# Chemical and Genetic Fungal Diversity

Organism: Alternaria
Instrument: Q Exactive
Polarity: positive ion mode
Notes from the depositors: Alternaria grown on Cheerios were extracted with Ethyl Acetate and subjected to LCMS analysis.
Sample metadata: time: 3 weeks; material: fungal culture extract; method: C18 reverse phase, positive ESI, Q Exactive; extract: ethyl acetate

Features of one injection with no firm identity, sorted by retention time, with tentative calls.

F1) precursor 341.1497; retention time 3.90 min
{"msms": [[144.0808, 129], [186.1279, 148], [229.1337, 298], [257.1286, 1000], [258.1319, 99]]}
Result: Ion C19H21N2O4+, likely [M+H]+ of C19H20N2O4; structure open.
Annotated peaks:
  m/z 144.0808 C10H10N+
  m/z 186.1279 C13H16N+
  m/z 229.1337 C14H17N2O+
  m/z 257.1286 C15H17N2O2+ (loss of C4H4O2)

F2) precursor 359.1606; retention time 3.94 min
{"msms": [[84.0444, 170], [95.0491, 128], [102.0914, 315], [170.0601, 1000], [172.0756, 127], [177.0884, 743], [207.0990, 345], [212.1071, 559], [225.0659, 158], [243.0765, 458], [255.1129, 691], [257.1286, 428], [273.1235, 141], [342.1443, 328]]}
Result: By mass alone: 102.0914 C5H12NO+, 95.0491 C6H7O+, 84.0444 C4H6NO+. Commonly read as 84.0444 (glutamate or glutamine fragment), though other structures fit. Formula: undetermined. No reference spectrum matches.

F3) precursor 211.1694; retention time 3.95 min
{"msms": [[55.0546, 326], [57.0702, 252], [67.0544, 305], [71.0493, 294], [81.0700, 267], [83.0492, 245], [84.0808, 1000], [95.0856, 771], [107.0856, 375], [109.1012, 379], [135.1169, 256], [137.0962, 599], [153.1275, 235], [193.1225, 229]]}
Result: By mass alone: 153.1275 C10H17O+, 137.0962 C9H13O+, 109.1012 C8H13+, 107.0856 C8H11+, 95.0856 C7H11+, 83.0492 C5H7O+, 81.0700 C6H9+, 71.0493 C4H7O+, 67.0544 C5H7+, 57.0702 C4H9+, 55.0546 C4H7+. Formula: undetermined. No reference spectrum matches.

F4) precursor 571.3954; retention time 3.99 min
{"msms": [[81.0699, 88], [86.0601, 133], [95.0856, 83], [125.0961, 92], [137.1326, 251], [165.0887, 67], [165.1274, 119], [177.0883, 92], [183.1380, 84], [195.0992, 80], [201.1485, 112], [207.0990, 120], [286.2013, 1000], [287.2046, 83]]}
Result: Possibly a dimer of the ion at 286.2013. By mass alone: 165.1274 C11H17O+, 137.1326 C10H17+, 125.0961 C8H13O+, 95.0856 C7H11+, 86.0601 C4H8NO+, 81.0699 C6H9+. Formula: undetermined. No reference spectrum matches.

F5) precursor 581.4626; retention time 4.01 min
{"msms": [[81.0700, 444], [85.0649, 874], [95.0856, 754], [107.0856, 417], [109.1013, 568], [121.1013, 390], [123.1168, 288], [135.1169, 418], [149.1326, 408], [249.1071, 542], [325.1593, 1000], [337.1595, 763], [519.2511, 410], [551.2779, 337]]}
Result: By mass alone: 149.1326 C11H17+, 109.1013 C8H13+, 107.0856 C8H11+, 95.0856 C7H11+, 85.0649 C5H9O+, 81.0700 C6H9+. Formula: undetermined. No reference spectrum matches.

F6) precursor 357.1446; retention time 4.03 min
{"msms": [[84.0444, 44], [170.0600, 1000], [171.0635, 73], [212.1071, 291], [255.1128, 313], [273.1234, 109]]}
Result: Ion formula probably C19H21N2O5+.
Annotated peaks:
  m/z 84.0444 C4H6NO+
  m/z 170.0600 C11H8NO+
  m/z 212.1071 C14H14NO+
  m/z 255.1128 C15H15N2O2+
  m/z 273.1234 C15H17N2O3+ (loss of C4H4O2)
Candidates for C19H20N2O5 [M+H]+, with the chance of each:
  CC(=O)CC(=O)N1C(=O)C2C(Cc3cccc4c3C2(O)C(=O)N4)C1(C)C (in silico): 0.15
  something else: 0.85

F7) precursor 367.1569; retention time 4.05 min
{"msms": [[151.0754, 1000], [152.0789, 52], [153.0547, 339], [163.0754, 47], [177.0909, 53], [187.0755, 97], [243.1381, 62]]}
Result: Formula candidates: C19H27O5S+ (87% of fragment height). Assuming C19H27O5S+: main product ions: 243.1381 C16H19O2+, 187.0755 C12H11O2+, 177.0909 C11H13O2+, 163.0754 C10H11O2+, 153.0547 C8H9O3+, 151.0754 C9H11O2+. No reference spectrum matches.

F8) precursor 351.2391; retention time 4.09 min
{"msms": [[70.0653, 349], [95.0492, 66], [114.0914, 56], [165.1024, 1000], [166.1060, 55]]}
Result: Formula candidates: C18H31N4O3+ (100% of fragment height). If right, neutral C18H30N4O3, [M+H]+. Assuming C18H31N4O3+: fragment formulas: 165.1024 C9H13N2O+, 114.0914 C6H12NO+, 95.0492 C6H7O+, 70.0653 C4H8N+. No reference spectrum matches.

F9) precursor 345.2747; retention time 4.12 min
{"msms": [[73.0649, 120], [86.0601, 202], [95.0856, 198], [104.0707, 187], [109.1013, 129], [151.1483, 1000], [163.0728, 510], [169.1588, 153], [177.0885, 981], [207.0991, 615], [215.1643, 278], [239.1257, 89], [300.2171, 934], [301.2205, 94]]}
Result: Ion C18H37N2O4+, likely [M+NH4]+ of C18H33NO4; structure open.
Annotated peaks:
  m/z 73.0649 C4H9O+
  m/z 86.0601 C4H8NO+
  m/z 95.0856 C7H11+
  m/z 104.0707 C4H10NO2+
  m/z 109.1013 C8H13+
  m/z 151.1483 C11H19+
  m/z 169.1588 C11H21O+
  m/z 215.1643 C12H23O3+
  m/z 300.2171 C16H30NO4+ (loss of C2H7N)

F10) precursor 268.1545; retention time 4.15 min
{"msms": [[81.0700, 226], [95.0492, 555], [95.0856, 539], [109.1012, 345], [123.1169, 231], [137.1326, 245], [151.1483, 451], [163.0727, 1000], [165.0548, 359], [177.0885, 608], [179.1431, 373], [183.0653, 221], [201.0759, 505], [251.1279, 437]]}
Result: Ion formula probably C14H22NO4+.
Annotated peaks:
  m/z 81.0700 C6H9+
  m/z 95.0492 C6H7O+
  m/z 95.0856 C7H11+
  m/z 109.1012 C8H13+
  m/z 137.1326 C10H17+
  m/z 151.1483 C11H19+
  m/z 165.0548 C9H9O3+
  m/z 179.1431 C12H19O+ (loss of C2H3NO3)
  m/z 183.0653 C9H11O4+ (loss of C5H11N)
  m/z 251.1279 C14H19O4+ (loss of NH3)

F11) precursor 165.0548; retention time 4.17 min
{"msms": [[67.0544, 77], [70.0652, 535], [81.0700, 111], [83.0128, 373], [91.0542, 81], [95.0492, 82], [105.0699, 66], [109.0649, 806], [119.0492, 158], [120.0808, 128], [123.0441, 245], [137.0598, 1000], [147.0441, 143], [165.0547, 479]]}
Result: Losses from the precursor: H2O to 147.0441, CO to 137.0598, C2H2O to 123.0441, CH2O2 to 119.0492. By mass alone: 123.0441 C7H7O2+, 109.0649 C7H9O+, 105.0699 C8H9+, 95.0492 C6H7O+, 91.0542 C7H7+, 83.0128 C4H3O2+, 67.0544 C5H7+. Formula: undetermined. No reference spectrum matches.

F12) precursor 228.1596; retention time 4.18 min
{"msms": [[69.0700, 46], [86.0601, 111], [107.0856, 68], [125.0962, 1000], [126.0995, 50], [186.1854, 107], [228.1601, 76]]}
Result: Ion C12H22NO3+, likely [M+NH4]+ of C12H18O3; structure open.
Annotated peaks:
  m/z 69.0700 C5H9+
  m/z 107.0856 C8H11+
  m/z 125.0962 C8H13O+
  m/z 228.1601 C12H22NO3+ precursor

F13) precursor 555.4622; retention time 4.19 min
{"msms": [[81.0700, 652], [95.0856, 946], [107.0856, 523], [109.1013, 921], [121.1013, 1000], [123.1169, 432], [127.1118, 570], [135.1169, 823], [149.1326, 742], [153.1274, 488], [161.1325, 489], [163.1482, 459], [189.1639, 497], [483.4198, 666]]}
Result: Formula candidates: C33H63O6+ (100% of fragment height). If right, neutral C33H62O6, [M+H]+. Assuming C33H63O6+: main product ions: 483.4198 C33H55O2+, 189.1639 C14H21+, 163.1482 C12H19+, 161.1325 C12H17+, 153.1274 C10H17O+, 149.1326 C11H17+, 127.1118 C8H15O+, 109.1013 C8H13+, 107.0856 C8H11+, 95.0856 C7H11+, 81.0700 C6H9+. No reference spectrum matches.

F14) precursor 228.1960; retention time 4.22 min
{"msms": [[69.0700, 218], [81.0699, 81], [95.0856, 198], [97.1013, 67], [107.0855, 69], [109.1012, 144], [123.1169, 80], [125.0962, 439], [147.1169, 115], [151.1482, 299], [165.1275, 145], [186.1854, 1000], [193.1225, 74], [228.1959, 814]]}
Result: Ion C13H26NO2+, likely [M+H]+ of C13H25NO2; structure open.
Annotated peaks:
  m/z 69.0700 C5H9+
  m/z 81.0699 C6H9+
  m/z 95.0856 C7H11+
  m/z 97.1013 C7H13+
  m/z 107.0855 C8H11+
  m/z 109.1012 C8H13+
  m/z 125.0962 C8H13O+
  m/z 151.1482 C11H19+ (loss of C2H7NO2)
  m/z 165.1275 C11H17O+ (loss of C2H9NO)
  m/z 186.1854 C11H24NO+ (loss of C2H2O)
  m/z 228.1959 C13H26NO2+ precursor

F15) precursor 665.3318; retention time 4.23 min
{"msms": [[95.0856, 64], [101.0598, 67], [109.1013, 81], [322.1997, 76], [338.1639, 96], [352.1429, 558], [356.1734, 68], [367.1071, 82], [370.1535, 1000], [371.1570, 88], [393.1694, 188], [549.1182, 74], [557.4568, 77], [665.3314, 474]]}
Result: By mass alone: 109.1013 C8H13+, 101.0598 C5H9O2+, 95.0856 C7H11+. Formula: undetermined. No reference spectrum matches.

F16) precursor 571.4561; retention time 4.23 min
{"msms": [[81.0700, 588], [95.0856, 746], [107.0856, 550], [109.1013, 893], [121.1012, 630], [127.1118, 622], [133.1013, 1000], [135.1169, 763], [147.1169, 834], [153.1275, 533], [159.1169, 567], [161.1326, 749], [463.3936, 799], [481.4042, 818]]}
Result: Formula candidates: C33H63O7+ (90% of fragment height). If right, neutral C33H62O7, [M+H]+. Assuming C33H63O7+: main product ions: 481.4042 C33H53O2+, 161.1326 C12H17+, 159.1169 C12H15+, 153.1275 C10H17O+, 127.1118 C8H15O+, 109.1013 C8H13+, 107.0856 C8H11+, 95.0856 C7H11+, 81.0700 C6H9+. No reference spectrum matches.

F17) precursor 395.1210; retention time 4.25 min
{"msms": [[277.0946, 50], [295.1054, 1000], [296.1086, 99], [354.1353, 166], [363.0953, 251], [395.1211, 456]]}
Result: Ion C19H20N2NaO6+, likely [M+Na]+ of C19H20N2O6; structure open.
Annotated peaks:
  m/z 277.0946 C15H14N2NaO2+
  m/z 295.1054 C15H16N2NaO3+
  m/z 363.0953 C18H16N2NaO5+ (loss of CH4O)
  m/z 395.1211 C19H20N2NaO6+ precursor
Candidates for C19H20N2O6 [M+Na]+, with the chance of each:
  COC(=O)CC(=O)N1C(=O)C2C(Cc3cccc4c3C2(O)C(=O)N4)C1(C)C (in silico): 0.17
  something else: 0.83

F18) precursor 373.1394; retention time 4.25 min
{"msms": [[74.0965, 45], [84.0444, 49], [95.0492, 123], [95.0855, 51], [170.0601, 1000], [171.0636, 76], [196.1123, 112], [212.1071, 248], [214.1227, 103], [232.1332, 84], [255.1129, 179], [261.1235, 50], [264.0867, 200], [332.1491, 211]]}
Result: Ion C19H21N2O6+, likely [M+H]+ of C19H20N2O6; structure open.
Annotated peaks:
  m/z 74.0965 C4H12N+
  m/z 84.0444 C4H6NO+
  m/z 95.0492 C6H7O+
  m/z 95.0855 C7H11+
  m/z 170.0601 C11H8NO+
  m/z 196.1123 C14H14N+
  m/z 212.1071 C14H14NO+
  m/z 214.1227 C14H16NO+
  m/z 232.1332 C14H18NO2+
  m/z 255.1129 C15H15N2O2+
  m/z 261.1235 C14H17N2O3+
  m/z 264.0867 C13H14NO5+

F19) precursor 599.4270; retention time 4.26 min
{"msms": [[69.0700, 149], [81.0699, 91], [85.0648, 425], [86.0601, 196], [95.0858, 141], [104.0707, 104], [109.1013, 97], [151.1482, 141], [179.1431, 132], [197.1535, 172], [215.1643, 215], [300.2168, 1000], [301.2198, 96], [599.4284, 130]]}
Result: Ion formula probably C32H59N2O8+.
Annotated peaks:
  m/z 69.0700 C5H9+
  m/z 81.0699 C6H9+
  m/z 85.0648 C5H9O+
  m/z 86.0601 C4H8NO+
  m/z 95.0858 C7H11+
  m/z 104.0707 C4H10NO2+
  m/z 109.1013 C8H13+
  m/z 151.1482 C11H19+
  m/z 179.1431 C12H19O+
  m/z 197.1535 C12H21O2+
  m/z 215.1643 C12H23O3+
  m/z 300.2168 C16H30NO4+
  m/z 599.4284 C32H59N2O8+ precursor

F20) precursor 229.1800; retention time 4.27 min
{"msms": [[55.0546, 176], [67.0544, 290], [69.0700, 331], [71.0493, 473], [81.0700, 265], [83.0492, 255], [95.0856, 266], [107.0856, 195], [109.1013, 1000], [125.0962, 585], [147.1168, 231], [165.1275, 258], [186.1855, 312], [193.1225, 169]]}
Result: Ion C13H25O3+, likely [M+H]+ of C13H24O3; structure open. This scan alone may not settle the call.
Annotated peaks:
  m/z 55.0546 C4H7+
  m/z 67.0544 C5H7+
  m/z 69.0700 C5H9+
  m/z 71.0493 C4H7O+
  m/z 81.0700 C6H9+
  m/z 83.0492 C5H7O+
  m/z 95.0856 C7H11+
  m/z 107.0856 C8H11+
  m/z 109.1013 C8H13+
  m/z 125.0962 C8H13O+
  m/z 165.1275 C11H17O+ (loss of C2H8O2)

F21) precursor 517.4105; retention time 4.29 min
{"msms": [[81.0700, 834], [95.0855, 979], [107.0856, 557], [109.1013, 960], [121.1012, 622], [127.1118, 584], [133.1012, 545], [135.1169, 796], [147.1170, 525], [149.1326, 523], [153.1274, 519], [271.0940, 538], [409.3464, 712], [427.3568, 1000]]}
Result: Formula candidates: C29H57O7+ (86% of fragment height). If right, neutral C29H56O7, [M+H]+. Assuming C29H57O7+: assigned ions: 427.3568 C29H47O2+, 153.1274 C10H17O+, 149.1326 C11H17+, 127.1118 C8H15O+, 109.1013 C8H13+, 107.0856 C8H11+, 95.0855 C7H11+, 81.0700 C6H9+. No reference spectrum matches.

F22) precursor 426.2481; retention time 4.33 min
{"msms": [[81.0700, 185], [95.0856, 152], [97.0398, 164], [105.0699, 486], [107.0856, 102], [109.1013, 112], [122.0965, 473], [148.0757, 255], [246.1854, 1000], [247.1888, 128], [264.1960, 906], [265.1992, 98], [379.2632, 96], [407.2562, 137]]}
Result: Losses from the precursor: C6H10O5 to 264.1960, C6H12O6 to 246.1854. By mass alone: 122.0965 C8H12N+, 109.1013 C8H13+, 107.0856 C8H11+, 105.0699 C8H9+, 97.0398 C4H5N2O+, 95.0856 C7H11+, 81.0700 C6H9+. Formula: undetermined. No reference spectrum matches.

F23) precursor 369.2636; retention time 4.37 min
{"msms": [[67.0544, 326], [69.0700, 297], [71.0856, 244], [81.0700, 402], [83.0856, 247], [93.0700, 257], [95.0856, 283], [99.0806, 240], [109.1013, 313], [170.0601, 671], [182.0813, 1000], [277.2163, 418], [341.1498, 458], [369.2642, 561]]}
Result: Ion formula probably C21H37O5+.
Annotated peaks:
  m/z 67.0544 C5H7+
  m/z 69.0700 C5H9+
  m/z 71.0856 C5H11+
  m/z 81.0700 C6H9+
  m/z 83.0856 C6H11+
  m/z 93.0700 C7H9+
  m/z 95.0856 C7H11+
  m/z 99.0806 C6H11O+
  m/z 109.1013 C8H13+
  m/z 277.2163 C18H29O2+ (loss of C3H8O3)
  m/z 369.2642 C21H37O5+ precursor

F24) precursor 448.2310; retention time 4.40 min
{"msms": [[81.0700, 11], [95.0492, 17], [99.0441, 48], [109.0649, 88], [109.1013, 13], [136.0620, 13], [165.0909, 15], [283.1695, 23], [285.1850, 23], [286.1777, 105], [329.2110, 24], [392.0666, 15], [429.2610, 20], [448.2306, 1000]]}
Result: Ion formula probably C24H34NO7+. This scan alone may not settle the call.
Annotated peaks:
  m/z 81.0700 C6H9+
  m/z 95.0492 C6H7O+
  m/z 99.0441 C5H7O2+
  m/z 109.0649 C7H9O+
  m/z 109.1013 C8H13+
  m/z 165.0909 C10H13O2+
  m/z 283.1695 C19H23O2+
  m/z 285.1850 C19H25O2+
  m/z 329.2110 C21H29O3+
  m/z 448.2306 C24H34NO7+ precursor

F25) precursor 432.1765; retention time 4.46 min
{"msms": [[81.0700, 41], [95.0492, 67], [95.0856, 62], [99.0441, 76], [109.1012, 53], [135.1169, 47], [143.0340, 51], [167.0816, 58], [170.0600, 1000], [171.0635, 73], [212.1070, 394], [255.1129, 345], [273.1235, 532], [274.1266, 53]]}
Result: Ion formula probably C21H26N3O7+.
Annotated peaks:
  m/z 81.0700 C6H9+
  m/z 95.0492 C6H7O+
  m/z 95.0856 C7H11+
  m/z 99.0441 C5H7O2+
  m/z 109.1012 C8H13+
  m/z 143.0340 C6H7O4+
  m/z 167.0816 C8H11N2O2+
  m/z 170.0600 C11H8NO+
  m/z 212.1070 C14H14NO+
  m/z 255.1129 C15H15N2O2+
  m/z 273.1235 C15H17N2O3+

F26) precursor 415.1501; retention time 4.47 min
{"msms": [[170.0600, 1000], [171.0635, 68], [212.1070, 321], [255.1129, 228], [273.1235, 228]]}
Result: Ion C21H23N2O7+, likely [M+H]+ of C21H22N2O7; structure open.
Annotated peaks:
  m/z 170.0600 C11H8NO+
  m/z 212.1070 C14H14NO+
  m/z 255.1129 C15H15N2O2+
  m/z 273.1235 C15H17N2O3+

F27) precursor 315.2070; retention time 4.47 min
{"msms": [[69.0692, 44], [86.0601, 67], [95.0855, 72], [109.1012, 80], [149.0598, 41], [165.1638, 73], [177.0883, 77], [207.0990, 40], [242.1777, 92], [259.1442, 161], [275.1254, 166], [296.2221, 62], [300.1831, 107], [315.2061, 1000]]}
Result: The ion is C19H27N2O2+. This scan alone may not settle the call.
Annotated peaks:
  m/z 69.0692 C5H9+
  m/z 86.0601 C4H8NO+
  m/z 95.0855 C7H11+
  m/z 109.1012 C8H13+
  m/z 149.0598 C9H9O2+
  m/z 165.1638 C12H21+
  m/z 242.1777 C16H22N2+•
  m/z 259.1442 C15H19N2O2+ (loss of C4H8)
  m/z 300.1831 C18H24N2O2+•
  m/z 315.2061 C19H27N2O2+ precursor

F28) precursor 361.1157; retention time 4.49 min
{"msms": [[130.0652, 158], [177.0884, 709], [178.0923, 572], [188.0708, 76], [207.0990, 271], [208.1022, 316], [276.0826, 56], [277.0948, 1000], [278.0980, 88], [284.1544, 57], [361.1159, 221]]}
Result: Ion formula probably C19H18N2NaO4+. This ion alone may not settle the call.

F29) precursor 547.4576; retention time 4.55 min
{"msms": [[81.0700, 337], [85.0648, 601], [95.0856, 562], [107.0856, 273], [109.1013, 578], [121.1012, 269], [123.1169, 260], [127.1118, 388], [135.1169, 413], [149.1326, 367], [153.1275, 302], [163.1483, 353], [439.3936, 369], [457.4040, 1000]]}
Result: Formula candidates: C31H63O7+ (91% of fragment height); C32H59N4O3+ (96% of fragment height). If right, neutral C31H62O7, [M+H]+. Assuming C31H63O7+: fragments: 457.4040 C31H53O2+, 163.1483 C12H19+, 153.1275 C10H17O+, 149.1326 C11H17+, 127.1118 C8H15O+, 109.1013 C8H13+, 107.0856 C8H11+, 95.0856 C7H11+, 85.0648 C5H9O+, 81.0700 C6H9+. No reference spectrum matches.
